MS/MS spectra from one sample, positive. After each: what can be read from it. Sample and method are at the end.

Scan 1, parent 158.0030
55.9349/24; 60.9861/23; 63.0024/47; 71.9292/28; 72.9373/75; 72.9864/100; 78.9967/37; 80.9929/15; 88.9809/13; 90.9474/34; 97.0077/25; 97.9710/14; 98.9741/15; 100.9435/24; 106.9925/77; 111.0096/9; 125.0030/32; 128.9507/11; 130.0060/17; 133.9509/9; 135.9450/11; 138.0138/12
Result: Likely inorganic or metal-containing ion. tR 528 s.

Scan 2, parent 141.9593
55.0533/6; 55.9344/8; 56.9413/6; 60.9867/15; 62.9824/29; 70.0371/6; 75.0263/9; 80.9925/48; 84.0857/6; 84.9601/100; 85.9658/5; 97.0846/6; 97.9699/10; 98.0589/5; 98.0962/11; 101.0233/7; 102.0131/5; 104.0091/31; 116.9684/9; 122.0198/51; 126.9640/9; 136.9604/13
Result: Unassigned. tR 533 s.

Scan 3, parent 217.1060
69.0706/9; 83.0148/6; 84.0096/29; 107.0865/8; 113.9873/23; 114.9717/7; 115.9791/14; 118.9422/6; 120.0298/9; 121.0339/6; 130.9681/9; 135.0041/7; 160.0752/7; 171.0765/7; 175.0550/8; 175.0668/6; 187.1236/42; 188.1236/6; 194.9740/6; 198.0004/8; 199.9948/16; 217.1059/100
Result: Small ions: 171.0765 C7H11N2O3+, 107.0865 C8H11+, 69.0706 C5H9+. tR 539 s.

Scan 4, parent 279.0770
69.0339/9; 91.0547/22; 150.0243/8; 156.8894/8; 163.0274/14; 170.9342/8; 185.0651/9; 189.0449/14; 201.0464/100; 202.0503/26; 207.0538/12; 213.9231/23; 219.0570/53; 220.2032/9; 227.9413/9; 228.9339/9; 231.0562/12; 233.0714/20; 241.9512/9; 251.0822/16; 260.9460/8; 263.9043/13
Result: Mass differences fit CO to 251.0822, CH2O2 to 233.0714, C2H4O2 to 219.0570. Ranked ion formulas (unconfirmed): C16H11N2O3+ (score 0.73, explains 60%). Top candidate: [M+H]+ of C16H10N2O3. Assuming C16H11N2O3+: fragment formulas: 251.0822 C15H11N2O2+, 233.0714 C15H9N2O+, 69.0339 C4H5O+. tR 542 s.

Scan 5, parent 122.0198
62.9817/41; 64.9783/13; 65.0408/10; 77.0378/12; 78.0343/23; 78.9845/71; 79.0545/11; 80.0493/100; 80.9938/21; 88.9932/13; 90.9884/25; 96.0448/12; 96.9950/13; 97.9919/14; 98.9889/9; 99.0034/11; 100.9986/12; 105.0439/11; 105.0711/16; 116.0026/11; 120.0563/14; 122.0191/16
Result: Unassigned. tR 543 s.

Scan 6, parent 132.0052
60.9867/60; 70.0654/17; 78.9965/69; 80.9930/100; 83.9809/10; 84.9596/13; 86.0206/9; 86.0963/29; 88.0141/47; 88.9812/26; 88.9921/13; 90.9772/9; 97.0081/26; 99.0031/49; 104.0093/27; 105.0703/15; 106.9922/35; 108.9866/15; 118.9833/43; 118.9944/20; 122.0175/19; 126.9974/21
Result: Not annotated. tR 547 s.

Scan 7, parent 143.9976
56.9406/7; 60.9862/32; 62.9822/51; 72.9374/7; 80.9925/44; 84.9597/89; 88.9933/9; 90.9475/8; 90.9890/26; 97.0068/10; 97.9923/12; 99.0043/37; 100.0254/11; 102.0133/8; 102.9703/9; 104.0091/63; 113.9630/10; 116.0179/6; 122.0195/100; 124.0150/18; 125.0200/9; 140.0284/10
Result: Mass differences fit CH2O2 to 97.9923. tR 553 s.

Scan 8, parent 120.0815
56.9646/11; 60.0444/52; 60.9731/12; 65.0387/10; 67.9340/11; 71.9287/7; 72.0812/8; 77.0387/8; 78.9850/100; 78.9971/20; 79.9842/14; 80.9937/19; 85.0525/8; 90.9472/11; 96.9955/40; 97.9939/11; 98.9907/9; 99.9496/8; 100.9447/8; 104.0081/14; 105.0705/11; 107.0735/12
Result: Best ion formula, uncertain: C8H10N+. A better scan would help confirm this. Much of the strong signal is not assigned to this ion. tR 554 s.

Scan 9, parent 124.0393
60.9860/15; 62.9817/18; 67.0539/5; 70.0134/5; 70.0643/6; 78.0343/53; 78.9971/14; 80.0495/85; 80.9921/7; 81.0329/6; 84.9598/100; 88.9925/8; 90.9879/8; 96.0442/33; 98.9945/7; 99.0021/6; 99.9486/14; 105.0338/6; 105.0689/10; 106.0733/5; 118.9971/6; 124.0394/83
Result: Likely formula C6H5NO2 ([M+H]+, ion C6H6NO2+). tR 558 s.
Structure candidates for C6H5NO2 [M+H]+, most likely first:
- 0.18 nicotinic acid, O=C(O)c1cccnc1
- 0.82 something else
Peak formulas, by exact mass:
- 124.0394 C6H6NO2+ (precursor)
- 96.0442 C5H6NO+
- 81.0329 C5H5O+
- 80.0495 C5H6N+
- 78.0343 C5H4N+

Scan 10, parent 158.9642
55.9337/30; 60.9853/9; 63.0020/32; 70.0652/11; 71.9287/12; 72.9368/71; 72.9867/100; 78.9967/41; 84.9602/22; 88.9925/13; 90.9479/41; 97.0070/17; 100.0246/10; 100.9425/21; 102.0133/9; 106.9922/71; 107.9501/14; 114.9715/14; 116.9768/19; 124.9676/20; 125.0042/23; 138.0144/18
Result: Likely inorganic or metal-containing ion. tR 559 s.

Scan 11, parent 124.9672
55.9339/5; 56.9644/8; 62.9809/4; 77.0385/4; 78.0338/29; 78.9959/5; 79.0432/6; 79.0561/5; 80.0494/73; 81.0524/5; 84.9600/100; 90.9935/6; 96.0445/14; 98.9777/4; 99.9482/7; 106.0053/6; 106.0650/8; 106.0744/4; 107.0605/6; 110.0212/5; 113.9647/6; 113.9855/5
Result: No annotation. tR 583 s.

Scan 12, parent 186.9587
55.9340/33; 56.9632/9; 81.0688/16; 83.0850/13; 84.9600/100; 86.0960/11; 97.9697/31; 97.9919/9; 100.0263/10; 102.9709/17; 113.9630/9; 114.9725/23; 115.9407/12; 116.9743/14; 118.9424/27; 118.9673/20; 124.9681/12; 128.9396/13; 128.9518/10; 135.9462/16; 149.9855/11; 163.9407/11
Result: Unassigned. tR 593 s.

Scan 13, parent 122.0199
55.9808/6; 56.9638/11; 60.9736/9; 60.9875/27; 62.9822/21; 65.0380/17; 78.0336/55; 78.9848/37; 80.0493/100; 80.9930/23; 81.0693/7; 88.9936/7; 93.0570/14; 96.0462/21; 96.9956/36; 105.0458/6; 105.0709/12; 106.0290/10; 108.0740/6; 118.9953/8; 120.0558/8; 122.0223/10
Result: Unassigned. tR 598 s.

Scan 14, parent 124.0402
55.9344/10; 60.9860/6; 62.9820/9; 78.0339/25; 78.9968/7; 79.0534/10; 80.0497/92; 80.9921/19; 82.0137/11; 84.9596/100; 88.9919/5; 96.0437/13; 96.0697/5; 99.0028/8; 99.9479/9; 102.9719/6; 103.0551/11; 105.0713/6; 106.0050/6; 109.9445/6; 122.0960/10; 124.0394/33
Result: Likely formula C6H5NO2 ([M+H]+, ion C6H6NO2+). tR 599 s.

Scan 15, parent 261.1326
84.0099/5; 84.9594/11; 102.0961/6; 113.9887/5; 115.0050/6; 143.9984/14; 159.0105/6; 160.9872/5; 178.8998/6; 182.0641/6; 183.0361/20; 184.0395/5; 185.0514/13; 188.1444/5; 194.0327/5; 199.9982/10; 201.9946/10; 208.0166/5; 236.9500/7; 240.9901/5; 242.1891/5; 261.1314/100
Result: Not annotated. tR 606 s.

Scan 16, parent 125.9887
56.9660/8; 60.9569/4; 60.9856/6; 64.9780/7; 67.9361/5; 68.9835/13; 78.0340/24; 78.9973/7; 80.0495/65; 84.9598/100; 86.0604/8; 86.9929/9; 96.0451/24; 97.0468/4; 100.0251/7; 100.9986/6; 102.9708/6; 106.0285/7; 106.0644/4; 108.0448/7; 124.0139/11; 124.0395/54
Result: No confident match or formula. tR 608 s.

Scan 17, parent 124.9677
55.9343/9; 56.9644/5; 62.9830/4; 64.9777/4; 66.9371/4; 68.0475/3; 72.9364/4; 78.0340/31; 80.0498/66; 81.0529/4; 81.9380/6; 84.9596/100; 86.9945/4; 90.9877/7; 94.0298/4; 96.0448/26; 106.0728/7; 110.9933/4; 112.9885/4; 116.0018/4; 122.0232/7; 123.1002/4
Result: Unassigned. tR 612 s.

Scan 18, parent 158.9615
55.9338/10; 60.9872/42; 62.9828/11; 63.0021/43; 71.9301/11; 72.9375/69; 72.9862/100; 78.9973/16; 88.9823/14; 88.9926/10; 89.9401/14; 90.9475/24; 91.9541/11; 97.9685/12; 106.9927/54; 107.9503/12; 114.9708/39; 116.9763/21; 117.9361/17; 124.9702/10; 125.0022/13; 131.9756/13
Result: Likely inorganic or metal-containing ion. tR 614 s.

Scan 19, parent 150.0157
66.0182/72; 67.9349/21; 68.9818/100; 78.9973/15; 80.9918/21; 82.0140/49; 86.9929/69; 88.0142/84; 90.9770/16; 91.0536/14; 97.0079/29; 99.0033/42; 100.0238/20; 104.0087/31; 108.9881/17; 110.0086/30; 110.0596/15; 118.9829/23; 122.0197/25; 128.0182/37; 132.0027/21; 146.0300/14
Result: Unassigned. tR 624 s.

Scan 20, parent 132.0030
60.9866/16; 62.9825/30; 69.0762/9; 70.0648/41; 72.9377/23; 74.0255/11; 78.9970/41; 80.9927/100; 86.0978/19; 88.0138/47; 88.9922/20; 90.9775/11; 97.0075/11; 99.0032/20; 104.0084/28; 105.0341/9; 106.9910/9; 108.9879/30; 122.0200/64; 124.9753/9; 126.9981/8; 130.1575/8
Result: Mass differences fit CO to 104.0084, CO2 to 88.0138. tR 627 s.

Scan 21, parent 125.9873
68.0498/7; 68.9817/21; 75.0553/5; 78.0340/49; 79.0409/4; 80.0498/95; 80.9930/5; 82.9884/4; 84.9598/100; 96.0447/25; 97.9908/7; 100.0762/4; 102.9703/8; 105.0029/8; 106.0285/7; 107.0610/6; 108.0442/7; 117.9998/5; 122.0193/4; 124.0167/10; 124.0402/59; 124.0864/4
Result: Unknown. tR 633 s.

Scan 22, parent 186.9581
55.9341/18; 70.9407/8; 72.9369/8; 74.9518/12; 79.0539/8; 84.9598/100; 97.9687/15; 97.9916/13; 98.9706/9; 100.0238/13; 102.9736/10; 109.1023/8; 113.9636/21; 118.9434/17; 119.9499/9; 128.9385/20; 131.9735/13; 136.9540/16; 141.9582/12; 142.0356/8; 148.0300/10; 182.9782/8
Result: Not annotated. tR 636 s.

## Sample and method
Acquired on: maXis
Run details: run type: blank
Project: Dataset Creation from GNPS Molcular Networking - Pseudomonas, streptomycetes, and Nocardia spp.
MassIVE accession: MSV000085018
